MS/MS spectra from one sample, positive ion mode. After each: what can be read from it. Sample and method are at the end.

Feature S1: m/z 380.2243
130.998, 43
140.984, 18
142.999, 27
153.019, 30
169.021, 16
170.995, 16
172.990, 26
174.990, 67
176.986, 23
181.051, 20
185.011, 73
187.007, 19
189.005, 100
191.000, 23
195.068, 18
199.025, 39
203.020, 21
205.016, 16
Likely metal adduct ion. Observed at 612 s.

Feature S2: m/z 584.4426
119.083, 42
143.085, 32 = C11H11+
145.102, 88 = C11H13+
157.101, 71 = C12H13+
159.116, 58 = C12H15+
165.091, 54 = C10H13O2+
173.132, 35 = C13H17+
175.149, 34 = C13H19+
183.118, 38 = C14H15+
185.133, 37 = C14H17+
197.133, 58 = C15H17+
203.143, 38 = C14H19O+
209.131, 39 = C16H17+
221.156, 100 = C14H21O2+
352.239, 68
491.356, 36
504.362, 48 = C37H46N+ loss of C3H12O2
558.029, 34
Tentative composition C40H58NO2+. A better scan would help confirm this. Observed at 673 s.

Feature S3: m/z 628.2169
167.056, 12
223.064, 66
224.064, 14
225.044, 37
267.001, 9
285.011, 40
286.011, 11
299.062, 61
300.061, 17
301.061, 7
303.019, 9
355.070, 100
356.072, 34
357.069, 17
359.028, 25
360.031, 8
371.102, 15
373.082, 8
Likely siloxane background ion. Observed at 686 s.

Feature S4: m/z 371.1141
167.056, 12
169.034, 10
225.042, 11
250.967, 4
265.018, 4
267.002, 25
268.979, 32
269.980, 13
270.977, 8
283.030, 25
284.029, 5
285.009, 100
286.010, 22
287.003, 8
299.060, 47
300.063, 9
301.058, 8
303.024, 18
Likely siloxane background ion. Observed at 687 s.

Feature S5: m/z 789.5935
133.104, 15
159.116, 12 = C12H15+
184.074, 28
219.174, 54 = C15H23O+
275.200, 20 = C18H27O2+
277.217, 16 = C18H29O2+
314.284, 10 = C22H36N+
337.278, 53
338.272, 16
357.272, 19
358.282, 18
359.283, 12
397.275, 100
398.273, 12
415.285, 74
416.280, 40
433.290, 13
611.460, 36
Likely formula C46H81N2O6P ([M+H]+, ion C46H82N2O6P+). A better scan would help confirm this. Observed at 689 s.

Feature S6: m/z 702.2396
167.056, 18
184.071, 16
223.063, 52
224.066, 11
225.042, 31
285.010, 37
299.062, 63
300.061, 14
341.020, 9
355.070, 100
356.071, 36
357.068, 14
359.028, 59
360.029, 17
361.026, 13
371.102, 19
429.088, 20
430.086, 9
Likely siloxane background ion. Observed at 755 s.

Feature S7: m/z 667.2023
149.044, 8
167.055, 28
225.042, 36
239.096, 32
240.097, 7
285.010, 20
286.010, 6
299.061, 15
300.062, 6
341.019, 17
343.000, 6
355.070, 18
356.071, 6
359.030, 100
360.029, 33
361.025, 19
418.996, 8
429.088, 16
Likely siloxane background ion. Observed at 755 s.

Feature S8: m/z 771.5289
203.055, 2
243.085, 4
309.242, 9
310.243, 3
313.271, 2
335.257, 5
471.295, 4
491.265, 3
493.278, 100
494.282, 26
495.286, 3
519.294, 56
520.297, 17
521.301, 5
Tentative composition C44H77NaO7P+. This ion alone may not settle the call. Observed at 759 s.

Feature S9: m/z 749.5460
105.067, 13
121.100, 13 = C9H13+
133.101, 12 = C10H13+
135.117, 20 = C10H15+
147.115, 16 = C11H15+
149.132, 15 = C11H17+
159.116, 12 = C12H15+
235.205, 13 = C16H27O+
261.221, 29 = C18H29O+
262.224, 12
307.227, 17 = C19H31O3+
309.242, 100 = C19H33O3+
310.246, 21
335.257, 68 = C21H35O3+
336.261, 18
337.271, 16 = C21H37O3+
587.469, 23
588.480, 13
Tentative composition C44H78O7P+. This ion alone may not settle the call. Observed at 760 s.

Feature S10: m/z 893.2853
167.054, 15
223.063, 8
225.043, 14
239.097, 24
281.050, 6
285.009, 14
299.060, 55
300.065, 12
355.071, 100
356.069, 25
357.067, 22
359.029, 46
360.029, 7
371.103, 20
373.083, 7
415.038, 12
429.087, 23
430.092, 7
Likely siloxane background ion. Observed at 857 s.

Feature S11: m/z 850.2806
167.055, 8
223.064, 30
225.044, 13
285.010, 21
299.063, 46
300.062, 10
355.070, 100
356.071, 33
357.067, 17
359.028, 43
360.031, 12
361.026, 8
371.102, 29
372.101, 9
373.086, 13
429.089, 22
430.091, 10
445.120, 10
Likely siloxane background ion. Observed at 858 s.

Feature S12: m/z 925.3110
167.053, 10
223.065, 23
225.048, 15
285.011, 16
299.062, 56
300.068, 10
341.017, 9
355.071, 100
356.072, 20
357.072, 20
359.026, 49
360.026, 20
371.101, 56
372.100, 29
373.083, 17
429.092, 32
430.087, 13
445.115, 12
Likely siloxane background ion. Observed at 904 s.

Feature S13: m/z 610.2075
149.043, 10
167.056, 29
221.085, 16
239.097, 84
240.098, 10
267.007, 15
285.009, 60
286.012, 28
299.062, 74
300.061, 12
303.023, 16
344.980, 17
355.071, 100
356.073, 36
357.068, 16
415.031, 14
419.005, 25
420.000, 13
Likely siloxane background ion. Observed at 920 s.

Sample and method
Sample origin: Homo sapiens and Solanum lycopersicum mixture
MS platform: maXis
Study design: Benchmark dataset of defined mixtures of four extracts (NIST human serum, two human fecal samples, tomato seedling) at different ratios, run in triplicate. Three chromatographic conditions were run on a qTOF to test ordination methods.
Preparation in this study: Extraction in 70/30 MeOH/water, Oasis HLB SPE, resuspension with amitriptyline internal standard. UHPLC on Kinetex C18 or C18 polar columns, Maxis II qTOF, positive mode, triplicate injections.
This injection: material: mixture of human serum (NIST SRM 1950), human fecal extracts and tomato seedling extract; extract: 70/30 methanol/water, SPE Oasis HLB; serum percent: 0
Data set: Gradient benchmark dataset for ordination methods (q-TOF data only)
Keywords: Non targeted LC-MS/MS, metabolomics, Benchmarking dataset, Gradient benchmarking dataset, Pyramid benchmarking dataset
